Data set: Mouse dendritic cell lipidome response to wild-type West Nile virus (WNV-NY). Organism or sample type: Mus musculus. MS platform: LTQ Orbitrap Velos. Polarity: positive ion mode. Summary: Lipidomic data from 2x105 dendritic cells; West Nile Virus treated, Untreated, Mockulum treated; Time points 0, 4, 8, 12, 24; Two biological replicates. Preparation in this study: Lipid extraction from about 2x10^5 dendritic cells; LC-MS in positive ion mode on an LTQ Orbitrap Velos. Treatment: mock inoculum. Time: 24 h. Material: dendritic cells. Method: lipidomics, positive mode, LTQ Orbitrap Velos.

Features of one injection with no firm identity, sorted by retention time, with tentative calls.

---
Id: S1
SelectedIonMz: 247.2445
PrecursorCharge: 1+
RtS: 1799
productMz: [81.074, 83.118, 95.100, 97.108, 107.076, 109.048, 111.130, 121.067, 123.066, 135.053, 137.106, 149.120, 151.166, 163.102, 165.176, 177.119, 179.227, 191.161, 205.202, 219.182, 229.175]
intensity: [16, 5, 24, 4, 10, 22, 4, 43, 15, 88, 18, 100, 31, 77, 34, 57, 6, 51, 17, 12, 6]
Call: The ion is C18H31+. This scan alone may not settle the call. Much of the strong signal is not assigned to this ion.

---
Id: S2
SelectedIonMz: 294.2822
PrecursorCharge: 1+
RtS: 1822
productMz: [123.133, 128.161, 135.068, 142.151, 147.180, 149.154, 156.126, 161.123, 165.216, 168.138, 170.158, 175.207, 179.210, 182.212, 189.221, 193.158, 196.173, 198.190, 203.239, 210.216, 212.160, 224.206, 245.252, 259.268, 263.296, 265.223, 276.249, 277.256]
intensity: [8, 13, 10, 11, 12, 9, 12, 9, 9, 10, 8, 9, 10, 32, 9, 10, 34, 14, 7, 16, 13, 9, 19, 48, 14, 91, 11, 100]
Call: Tentative composition C19H36NO+. Much of the strong signal is not assigned to this ion.

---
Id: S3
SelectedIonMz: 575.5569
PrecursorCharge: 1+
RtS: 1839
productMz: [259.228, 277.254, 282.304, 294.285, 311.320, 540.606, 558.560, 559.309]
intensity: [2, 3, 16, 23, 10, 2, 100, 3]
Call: The ion is C37H71N2O2+. This scan alone may not settle the call. Much of the strong signal is not assigned to this ion.

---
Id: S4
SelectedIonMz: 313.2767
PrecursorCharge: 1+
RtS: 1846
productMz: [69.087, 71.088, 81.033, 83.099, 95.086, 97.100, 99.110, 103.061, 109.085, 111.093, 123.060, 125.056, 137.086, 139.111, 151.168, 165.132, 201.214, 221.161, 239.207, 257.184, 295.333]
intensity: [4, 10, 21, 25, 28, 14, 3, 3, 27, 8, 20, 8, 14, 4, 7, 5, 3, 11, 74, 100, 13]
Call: Tentative composition C19H37O3+. Much of the strong signal is not assigned to this ion.

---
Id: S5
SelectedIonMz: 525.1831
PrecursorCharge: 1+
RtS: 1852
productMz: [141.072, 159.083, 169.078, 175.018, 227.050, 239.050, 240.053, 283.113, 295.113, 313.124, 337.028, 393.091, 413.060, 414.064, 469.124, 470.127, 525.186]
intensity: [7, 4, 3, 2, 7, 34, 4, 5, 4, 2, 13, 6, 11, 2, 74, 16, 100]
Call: Ion C25H35O8P2+, likely [M+H]+ of C25H34O8P2; structure open.

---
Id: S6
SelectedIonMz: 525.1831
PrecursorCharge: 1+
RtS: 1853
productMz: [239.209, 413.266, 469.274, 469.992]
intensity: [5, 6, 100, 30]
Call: Tentative composition C25H35O8P2+. This scan alone may not settle the call. Much of the strong signal is not assigned to this ion.

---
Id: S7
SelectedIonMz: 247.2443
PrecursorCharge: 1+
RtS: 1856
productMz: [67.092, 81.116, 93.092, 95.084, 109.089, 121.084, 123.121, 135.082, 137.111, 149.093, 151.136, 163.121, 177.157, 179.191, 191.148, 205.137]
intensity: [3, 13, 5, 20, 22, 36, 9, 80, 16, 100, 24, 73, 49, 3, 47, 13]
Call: The ion is C18H31+. This scan alone may not settle the call. Much of the strong signal is not assigned to this ion.

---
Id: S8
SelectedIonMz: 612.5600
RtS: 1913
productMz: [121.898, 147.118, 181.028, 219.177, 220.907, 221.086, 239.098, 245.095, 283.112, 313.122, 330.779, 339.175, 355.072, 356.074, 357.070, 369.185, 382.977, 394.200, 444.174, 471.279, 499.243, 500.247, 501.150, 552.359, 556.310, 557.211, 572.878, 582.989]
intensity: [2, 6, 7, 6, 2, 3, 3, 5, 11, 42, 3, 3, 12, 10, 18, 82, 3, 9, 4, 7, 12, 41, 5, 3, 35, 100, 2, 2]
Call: Tentative composition C37H74NO5+. This scan alone may not settle the call. Much of the strong signal is not assigned to this ion.
